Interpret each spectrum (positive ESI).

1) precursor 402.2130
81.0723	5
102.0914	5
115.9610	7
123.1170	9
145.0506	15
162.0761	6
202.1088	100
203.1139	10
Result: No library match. Ranked ion formulas (unconfirmed): C19H32NO8+ (score 0.56, explains 83%). The first would be C19H28O8 as [M+NH4]+. If C19H32NO8+: fragment formulas: 202.1088 C9H16NO4+, 162.0761 C6H12NO4+, 145.0506 C6H9O4+, 123.1170 C9H15+. tR 2.4 min.

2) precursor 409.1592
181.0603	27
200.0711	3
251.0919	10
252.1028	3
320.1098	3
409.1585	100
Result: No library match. Ranked ion formulas (unconfirmed): C23H25N2O3S+ (score 0.15, explains 100%). tR 3.7 min.

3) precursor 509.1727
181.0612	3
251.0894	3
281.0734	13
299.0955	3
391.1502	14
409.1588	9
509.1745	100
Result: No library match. Ranked ion formulas (unconfirmed): C28H30O7P+ (score 0.28, explains 100%). tR 4.1 min.

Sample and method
MS platform: maXis
This injection: run type: blank; method: C18 RP-UHPLC, positive, Bruker maXis Impact
Title: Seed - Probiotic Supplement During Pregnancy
